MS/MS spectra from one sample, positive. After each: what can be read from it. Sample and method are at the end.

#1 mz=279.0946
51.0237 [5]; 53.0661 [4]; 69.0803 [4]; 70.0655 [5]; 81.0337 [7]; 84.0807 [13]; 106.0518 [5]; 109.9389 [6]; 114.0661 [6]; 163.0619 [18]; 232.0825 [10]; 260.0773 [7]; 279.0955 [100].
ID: Best ion formula, uncertain: C11H16N2NaO5+. Another ion of the same compound would help confirm this. Confidence 0.71. Observed at 25 s.
Peaks:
- 51.0237 C4H3+
- 70.0655 C4H8N+
- 81.0337 C5H5O+ loss of C6H11N2NaO4
- 84.0807 C5H10N+ loss of C6H6NNaO5
- 106.0518 C6H6N2+•
- 163.0619 C9H9NO2+•
- 232.0825 C10H13N2NaO3+•
- 279.0955 precursor

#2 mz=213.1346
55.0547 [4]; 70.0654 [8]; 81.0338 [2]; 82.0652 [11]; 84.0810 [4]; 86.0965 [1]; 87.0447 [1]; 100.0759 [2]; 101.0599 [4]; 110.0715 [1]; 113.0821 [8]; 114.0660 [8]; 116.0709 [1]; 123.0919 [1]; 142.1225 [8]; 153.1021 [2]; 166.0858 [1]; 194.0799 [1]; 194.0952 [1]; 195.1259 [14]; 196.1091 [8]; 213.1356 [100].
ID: The ion is C9H17N4O2+. Confidence 0.98. Observed at 24 s.
Peaks:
- 55.0547 C4H7+ loss of C5H10N4O2
- 70.0654 C4H8N+ loss of C5H9N3O2
- 81.0338 C5H5O+ loss of C4H12N4O
- 82.0652 C5H8N+ loss of C4H9N3O2
- 84.0810 C5H10N+ loss of C4H7N3O2
- 86.0965 C5H12N+ loss of C4H5N3O2
- 87.0447 C4H7O2+ loss of C5H10N4
- 100.0759 C5H10NO+ loss of C4H7N3O
- 101.0599 C5H9O2+ loss of C4H8N4
- 110.0715 C5H8N3+ loss of C4H9NO2
- 113.0821 C4H9N4+ loss of C5H8O2
- 114.0660 C4H8N3O+ loss of C5H9NO
- 123.0919 C7H11N2+ loss of C2H6N2O2
- 142.1225 C8H16NO+ loss of CHN3O
- 153.1021 C8H13N2O+ loss of CH4N2O
- 213.1356 precursor

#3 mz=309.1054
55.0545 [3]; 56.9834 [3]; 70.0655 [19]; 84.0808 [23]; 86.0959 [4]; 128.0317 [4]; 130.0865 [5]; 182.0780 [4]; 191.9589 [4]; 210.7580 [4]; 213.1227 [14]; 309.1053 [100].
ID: Tentative formulas, best first: C12H18N2NaO6+ 0.12. Fragments with one fitting formula: 130.0865 C6H12NO2+, 86.0959 C5H12N+, 84.0808 C5H10N+, 70.0655 C4H8N+, 55.0545 C4H7+. Observed at 24 s.

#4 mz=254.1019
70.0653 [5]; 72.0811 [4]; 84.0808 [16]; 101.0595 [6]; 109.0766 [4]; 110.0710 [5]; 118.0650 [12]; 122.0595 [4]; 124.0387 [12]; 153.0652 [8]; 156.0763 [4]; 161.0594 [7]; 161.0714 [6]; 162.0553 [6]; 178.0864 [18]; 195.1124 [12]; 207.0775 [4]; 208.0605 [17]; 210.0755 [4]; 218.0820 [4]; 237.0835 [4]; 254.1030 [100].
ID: Best ion formula, uncertain: C12H16NO5+. A better scan would help confirm this. Confidence 0.77. Observed at 24 s.
Peaks:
- 70.0653 C4H8N+ loss of C8H8O5
- 72.0811 C4H10N+ loss of C8H6O5
- 84.0808 C5H10N+ loss of C7H6O5
- 101.0595 C5H9O2+ loss of C7H7NO3
- 118.0650 C8H8N+ loss of C4H8O5
- 122.0595 C7H8NO+ loss of C5H8O4
- 124.0387 C6H6NO2+ loss of C6H10O3
- 161.0594 C10H9O2+ loss of C2H7NO3
- 162.0553 C9H8NO2+ loss of C3H8O3
- 178.0864 C10H12NO2+ loss of C2H4O3
- 208.0605 C10H10NO4+ loss of C2H6O
- 210.0755 C10H12NO4+ loss of C2H4O
- 218.0820 C12H12NO3+ loss of 2 H2O
- 254.1030 precursor

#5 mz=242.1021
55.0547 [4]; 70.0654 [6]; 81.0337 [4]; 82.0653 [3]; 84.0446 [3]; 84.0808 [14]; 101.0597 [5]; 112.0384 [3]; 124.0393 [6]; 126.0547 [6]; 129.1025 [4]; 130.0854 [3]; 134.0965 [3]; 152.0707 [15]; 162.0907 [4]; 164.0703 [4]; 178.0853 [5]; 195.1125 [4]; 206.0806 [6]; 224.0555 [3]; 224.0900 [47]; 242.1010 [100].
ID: Ion C11H16NO5+, likely [M+H]+ of C11H15NO5; structure open. Confidence 0.93. Observed at 24 s.
Peaks:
- 55.0547 C4H7+ loss of C7H9NO5
- 70.0654 C4H8N+ loss of C7H8O5
- 81.0337 C5H5O+ loss of C6H11NO4
- 82.0653 C5H8N+ loss of C6H8O5
- 84.0446 C4H6NO+ loss of C7H10O4
- 84.0808 C5H10N+ loss of C6H6O5
- 101.0597 C5H9O2+ loss of C6H7NO3
- 112.0384 C5H6NO2+ loss of C6H10O3
- 124.0393 C6H6NO2+ loss of C5H10O3
- 126.0547 C6H8NO2+ loss of C5H8O3
- 130.0854 C6H12NO2+ loss of C5H4O3
- 134.0965 C9H12N+ loss of C2H4O5
- 152.0707 C8H10NO2+ loss of C3H6O3
- 162.0907 C10H12NO+ loss of CH4O4
- 164.0703 C9H10NO2+ loss of C2H6O3
- 178.0853 C10H12NO2+ loss of CH2O2 + H2O
- 206.0806 C11H12NO3+ loss of 2 H2O
- 242.1010 precursor

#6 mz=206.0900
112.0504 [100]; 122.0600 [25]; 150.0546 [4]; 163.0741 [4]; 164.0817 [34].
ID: Tentative formulas, best first: C8H13N3NaO2+ 0.11. Fragments with one fitting formula: 122.0600 C7H8NO+, 112.0504 C4H6N3O+. Observed at 25 s.

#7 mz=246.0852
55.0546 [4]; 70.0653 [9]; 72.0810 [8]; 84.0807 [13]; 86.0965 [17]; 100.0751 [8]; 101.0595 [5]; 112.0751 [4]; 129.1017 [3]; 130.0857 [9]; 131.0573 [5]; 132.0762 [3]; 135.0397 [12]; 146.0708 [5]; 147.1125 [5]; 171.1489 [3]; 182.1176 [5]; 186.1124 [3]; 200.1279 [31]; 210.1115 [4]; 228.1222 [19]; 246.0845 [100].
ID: Fragments with one fitting formula: 146.0708 C8H8N3+, 130.0857 C6H12NO2+, 112.0751 C6H10NO+, 101.0595 C5H9O2+, 100.0751 C5H10NO+, 84.0807 C5H10N+, 72.0810 C4H10N+, 70.0653 C4H8N+, 55.0546 C4H7+. Observed at 25 s.

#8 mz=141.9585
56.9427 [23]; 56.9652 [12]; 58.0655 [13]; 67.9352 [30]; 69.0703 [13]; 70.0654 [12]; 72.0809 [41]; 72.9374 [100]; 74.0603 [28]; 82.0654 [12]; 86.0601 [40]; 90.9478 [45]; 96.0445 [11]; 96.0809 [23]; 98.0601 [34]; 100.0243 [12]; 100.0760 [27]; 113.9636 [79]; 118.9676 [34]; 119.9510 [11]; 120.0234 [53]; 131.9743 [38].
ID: Reads as inorganic or metal-containing ion. Confidence 0.80. Observed at 25 s.

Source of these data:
Species: Rattus norvegicus
Mass spectrometer: Q Exactive
Material: cecum
Extract: 50% MeOH
Method: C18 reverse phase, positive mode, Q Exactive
Setting: site MI
Project: CMI - SEED - Cecum Metabolomics
Repository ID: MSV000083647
